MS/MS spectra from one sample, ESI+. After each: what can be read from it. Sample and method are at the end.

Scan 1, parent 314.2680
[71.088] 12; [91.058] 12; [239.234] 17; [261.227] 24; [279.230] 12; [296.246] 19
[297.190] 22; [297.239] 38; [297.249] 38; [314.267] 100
No formula scored well. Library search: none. Elutes at 1.3 min.

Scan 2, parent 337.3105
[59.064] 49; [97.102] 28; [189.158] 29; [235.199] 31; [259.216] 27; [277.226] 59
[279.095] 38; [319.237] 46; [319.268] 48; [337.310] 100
Tentative composition C22H41O2+. Elutes at 1.3 min.

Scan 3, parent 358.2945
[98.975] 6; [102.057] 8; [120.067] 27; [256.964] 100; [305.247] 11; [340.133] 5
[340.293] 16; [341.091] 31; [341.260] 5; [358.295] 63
Tentative composition C20H40NO4+. This ion alone may not settle the call. Some main peaks are unassigned, so the spectrum may be mixed. Elutes at 1.3 min.

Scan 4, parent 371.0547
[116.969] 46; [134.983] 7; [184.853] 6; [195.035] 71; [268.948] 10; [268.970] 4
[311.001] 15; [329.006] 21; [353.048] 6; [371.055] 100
Reads as metal adduct ion. Confidence 0.78. Elutes at 1.3 min.

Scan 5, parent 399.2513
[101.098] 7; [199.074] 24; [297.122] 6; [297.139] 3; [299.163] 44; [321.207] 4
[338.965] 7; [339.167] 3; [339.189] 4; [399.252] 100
Likely Tri(butoxyethyl)phosphate, CCCCOCCOP(=O)(OCCOCCCC)OCCOCCCC or a close isomer (C18H39O7P, [M+H]+). Class: Organic phosphoric acids and derivatives. A better scan would help confirm this. Confidence 0.75. Elutes at 1.3 min.
Chance of each structure for C18H39O7P [M+H]+: Tri(butoxyethyl)phosphate, CCCCOCCOP(=O)(OCCOCCCC)OCCOCCCC (0.37); tris[1-(2-methylpropoxy)ethyl] phosphate, CC(C)COC(C)OP(=O)(OC(C)OCC(C)C)OC(C)OCC(C)C (0.04); not listed (0.59)
Peak assignments: 199.074: C6H16O5P+; 299.163: C12H28O6P+; 399.252: precursor

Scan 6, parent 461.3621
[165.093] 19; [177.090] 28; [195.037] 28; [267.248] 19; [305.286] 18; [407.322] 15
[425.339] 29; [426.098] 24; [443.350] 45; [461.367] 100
Tentative composition C29H49O4+. Elutes at 1.3 min.

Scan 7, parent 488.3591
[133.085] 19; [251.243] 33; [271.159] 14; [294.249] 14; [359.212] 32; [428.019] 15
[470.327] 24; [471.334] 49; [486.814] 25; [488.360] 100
Tentative composition C26H50NO7+. A better scan would help confirm this. Elutes at 1.3 min.

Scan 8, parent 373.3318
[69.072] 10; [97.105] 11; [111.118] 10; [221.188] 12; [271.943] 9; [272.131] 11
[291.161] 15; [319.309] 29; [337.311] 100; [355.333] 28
Tentative composition C22H45O4+. Elutes at 1.3 min.

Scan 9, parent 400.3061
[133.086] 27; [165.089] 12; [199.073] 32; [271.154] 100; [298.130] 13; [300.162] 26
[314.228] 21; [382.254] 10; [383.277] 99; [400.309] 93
Tentative composition C22H42NO5+. Elutes at 1.3 min.

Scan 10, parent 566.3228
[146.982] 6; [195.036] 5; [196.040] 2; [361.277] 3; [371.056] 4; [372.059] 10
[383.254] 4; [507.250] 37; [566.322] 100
Likely formula C28H50NO7P ([M+Na]+, ion C28H50NNaO7P+). Class: Glycerophospholipids. Confidence 0.97. Elutes at 1.3 min.
Peak assignments: 146.982: C2H5NaO4P+; 507.250: C25H41NaO7P+ (C3H9N lost); 566.322: precursor

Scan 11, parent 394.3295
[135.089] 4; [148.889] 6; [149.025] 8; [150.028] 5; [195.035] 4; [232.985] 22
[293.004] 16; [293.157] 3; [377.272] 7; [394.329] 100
Tentative composition C22H45NNaO3+. This ion alone may not settle the call. Elutes at 1.4 min.

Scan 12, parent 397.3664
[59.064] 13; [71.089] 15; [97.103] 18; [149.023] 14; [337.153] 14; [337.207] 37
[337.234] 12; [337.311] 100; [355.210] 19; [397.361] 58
Tentative composition C25H49O3+. Elutes at 1.4 min.

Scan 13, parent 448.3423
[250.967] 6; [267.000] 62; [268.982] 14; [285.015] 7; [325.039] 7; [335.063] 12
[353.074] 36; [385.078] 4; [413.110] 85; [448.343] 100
Tentative composition C27H46NO4+. A better scan would help confirm this. Some main peaks are unassigned, so the spectrum may be mixed. Elutes at 1.4 min.

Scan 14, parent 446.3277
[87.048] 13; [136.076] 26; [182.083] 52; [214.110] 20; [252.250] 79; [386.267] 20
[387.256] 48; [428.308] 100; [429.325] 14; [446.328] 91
Tentative composition C27H44NO4+. A better scan would help confirm this. Elutes at 1.4 min.

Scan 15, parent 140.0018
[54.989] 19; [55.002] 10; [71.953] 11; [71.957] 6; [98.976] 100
Reads as inorganic or metal-containing ion. Confidence 0.80. Elutes at 1.4 min.

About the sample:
Study organism: Homo sapiens/Rattus norvegicus
Method: QTOF positive mode
Project: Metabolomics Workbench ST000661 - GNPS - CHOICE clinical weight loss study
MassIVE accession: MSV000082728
